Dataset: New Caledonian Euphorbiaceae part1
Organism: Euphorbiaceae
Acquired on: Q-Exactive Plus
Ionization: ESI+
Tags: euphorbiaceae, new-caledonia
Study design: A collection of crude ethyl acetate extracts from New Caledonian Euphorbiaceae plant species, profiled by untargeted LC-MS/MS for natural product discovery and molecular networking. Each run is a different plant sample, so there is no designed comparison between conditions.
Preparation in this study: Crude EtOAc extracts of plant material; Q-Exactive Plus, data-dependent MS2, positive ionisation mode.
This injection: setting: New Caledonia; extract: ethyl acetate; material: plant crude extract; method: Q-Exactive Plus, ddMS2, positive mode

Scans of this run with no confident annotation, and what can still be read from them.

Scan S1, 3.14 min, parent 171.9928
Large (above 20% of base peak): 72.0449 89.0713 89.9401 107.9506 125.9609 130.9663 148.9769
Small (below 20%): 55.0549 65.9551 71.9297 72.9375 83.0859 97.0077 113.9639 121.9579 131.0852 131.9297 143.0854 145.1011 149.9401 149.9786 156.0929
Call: Reads as inorganic or metal-containing ion.

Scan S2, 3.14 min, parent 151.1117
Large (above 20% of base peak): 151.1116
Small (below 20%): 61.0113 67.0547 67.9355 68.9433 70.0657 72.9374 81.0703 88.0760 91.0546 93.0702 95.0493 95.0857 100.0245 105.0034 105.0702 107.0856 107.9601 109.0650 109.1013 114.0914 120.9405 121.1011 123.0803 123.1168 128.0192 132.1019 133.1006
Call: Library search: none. No confident formula. Low-mass fragments fit 109.1013 C8H13+, 109.0650 C7H9O+, 81.0703 C6H9+.

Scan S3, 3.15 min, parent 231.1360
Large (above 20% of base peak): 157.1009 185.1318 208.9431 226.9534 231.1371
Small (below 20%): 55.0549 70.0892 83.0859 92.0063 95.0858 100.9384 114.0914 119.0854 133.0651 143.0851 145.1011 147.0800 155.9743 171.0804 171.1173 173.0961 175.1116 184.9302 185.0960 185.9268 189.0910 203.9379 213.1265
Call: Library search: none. No confident formula. Low-mass fragments fit 157.1009 C12H13+, 143.0851 C11H11+, 119.0854 C9H11+.

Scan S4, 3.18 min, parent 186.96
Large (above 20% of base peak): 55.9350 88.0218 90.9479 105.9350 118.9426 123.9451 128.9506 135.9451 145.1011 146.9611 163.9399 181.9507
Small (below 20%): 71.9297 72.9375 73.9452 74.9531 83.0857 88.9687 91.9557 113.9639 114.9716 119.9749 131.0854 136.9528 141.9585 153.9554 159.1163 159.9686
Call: Reads as inorganic or metal-containing ion.

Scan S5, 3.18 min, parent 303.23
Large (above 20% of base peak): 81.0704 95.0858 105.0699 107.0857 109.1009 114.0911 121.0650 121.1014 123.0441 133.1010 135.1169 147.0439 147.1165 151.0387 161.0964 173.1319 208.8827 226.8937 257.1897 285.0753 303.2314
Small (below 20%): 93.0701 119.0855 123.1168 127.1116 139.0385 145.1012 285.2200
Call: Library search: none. No confident formula. Low-mass fragments fit 109.1009 C8H13+, 95.0858 C7H11+, 81.0704 C6H9+.

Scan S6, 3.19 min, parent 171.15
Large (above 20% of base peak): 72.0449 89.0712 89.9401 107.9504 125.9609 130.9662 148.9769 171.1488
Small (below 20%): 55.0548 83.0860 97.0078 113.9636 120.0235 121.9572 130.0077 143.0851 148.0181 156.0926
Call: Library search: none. No confident formula. Low-mass fragments fit 89.0712 C3H9N2O+, 83.0860 C6H11+, 72.0449 C3H6NO+.

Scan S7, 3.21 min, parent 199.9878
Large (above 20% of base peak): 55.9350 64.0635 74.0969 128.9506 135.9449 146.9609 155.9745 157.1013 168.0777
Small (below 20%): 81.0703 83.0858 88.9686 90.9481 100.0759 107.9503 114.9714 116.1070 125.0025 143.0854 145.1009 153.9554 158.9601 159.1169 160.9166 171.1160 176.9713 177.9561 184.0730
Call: Reads as iron adduct ion (FeC5H8N2O3+).

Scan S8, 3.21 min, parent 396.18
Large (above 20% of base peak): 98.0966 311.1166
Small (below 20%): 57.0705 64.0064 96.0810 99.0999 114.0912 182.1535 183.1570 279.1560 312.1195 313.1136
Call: Tentative composition C18H27N4O4S+. What was isolated is the M+1 isotope of that ion.

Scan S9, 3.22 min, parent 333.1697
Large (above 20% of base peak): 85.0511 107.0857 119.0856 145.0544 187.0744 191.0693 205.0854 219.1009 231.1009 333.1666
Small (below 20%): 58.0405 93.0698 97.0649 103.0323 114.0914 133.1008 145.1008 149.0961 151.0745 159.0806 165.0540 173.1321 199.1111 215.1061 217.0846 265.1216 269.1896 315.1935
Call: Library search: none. No confident formula. Low-mass fragments fit 173.1321 C13H17+, 119.0856 C9H11+, 107.0857 C8H11+.

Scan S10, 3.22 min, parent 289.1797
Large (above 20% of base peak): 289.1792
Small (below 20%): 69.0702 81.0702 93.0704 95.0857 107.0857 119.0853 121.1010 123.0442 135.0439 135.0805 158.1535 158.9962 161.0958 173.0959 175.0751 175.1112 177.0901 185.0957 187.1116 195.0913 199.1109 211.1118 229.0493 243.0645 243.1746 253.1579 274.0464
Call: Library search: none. No confident formula. Low-mass fragments fit 107.0857 C8H11+, 95.0857 C7H11+, 81.0702 C6H9+.

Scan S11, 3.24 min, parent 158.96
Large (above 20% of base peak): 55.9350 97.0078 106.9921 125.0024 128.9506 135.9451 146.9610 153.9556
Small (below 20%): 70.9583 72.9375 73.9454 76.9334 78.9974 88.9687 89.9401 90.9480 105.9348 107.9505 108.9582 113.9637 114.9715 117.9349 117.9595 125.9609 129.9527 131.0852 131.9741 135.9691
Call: Reads as inorganic or metal-containing ion.

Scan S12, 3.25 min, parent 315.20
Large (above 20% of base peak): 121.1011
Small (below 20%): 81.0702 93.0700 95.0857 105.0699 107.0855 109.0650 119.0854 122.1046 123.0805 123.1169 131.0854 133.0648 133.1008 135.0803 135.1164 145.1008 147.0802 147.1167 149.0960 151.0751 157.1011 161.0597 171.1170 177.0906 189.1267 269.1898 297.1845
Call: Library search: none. No confident formula. Low-mass fragments fit 123.0805 C8H11O+, 105.0699 C8H9+, 95.0857 C7H11+.

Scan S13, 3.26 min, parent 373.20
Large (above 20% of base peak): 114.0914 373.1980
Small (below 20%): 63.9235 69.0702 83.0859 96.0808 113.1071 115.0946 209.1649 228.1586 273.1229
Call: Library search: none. No confident formula. Low-mass fragments fit 114.0914 C6H12NO+, 96.0808 C6H10N+, 69.0702 C5H9+.

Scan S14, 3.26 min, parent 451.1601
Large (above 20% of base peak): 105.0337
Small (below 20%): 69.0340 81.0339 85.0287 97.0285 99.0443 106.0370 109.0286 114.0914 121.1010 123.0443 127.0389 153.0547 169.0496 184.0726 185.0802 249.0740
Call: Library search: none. No confident formula. Low-mass fragments fit 123.0443 C7H7O2+, 109.0286 C6H5O2+, 81.0339 C5H5O+.

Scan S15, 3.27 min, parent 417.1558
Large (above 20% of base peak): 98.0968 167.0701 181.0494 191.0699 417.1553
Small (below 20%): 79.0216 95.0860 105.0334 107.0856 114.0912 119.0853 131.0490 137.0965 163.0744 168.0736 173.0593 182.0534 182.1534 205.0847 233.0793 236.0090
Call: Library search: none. No confident formula. Low-mass fragments fit 114.0912 C6H12NO+, 98.0968 C6H12N+.

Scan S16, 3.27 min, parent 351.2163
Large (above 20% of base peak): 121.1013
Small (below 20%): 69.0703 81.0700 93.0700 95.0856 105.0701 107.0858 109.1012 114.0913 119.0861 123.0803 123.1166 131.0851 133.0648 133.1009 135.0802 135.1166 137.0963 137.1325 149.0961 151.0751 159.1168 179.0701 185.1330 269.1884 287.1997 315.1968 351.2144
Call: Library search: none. No confident formula. Low-mass fragments fit 135.0802 C9H11O+, 123.0803 C8H11O+, 95.0856 C7H11+.

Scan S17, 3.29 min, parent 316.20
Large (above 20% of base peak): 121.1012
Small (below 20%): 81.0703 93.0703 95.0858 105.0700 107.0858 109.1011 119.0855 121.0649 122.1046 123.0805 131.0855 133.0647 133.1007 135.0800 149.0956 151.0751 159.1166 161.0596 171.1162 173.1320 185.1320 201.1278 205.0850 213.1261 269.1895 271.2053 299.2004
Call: Ion formula C20H27O3+; adduct and structure open. What was isolated is the M+1 isotope of that ion.

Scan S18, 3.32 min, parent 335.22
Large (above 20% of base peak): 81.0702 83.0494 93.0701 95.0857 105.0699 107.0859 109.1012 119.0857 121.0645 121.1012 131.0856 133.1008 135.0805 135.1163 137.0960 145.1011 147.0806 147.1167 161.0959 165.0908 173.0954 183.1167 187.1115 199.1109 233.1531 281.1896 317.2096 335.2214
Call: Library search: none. No confident formula. Low-mass fragments fit 135.0805 C9H11O+, 107.0859 C8H11+, 105.0699 C8H9+.

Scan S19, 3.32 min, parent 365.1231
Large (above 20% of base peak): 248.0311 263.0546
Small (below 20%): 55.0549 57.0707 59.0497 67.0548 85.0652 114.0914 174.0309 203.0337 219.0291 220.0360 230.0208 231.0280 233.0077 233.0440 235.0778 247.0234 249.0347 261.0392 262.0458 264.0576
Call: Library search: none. No confident formula. Low-mass fragments fit 114.0914 C6H12NO+, 85.0652 C5H9O+, 67.0548 C5H7+.
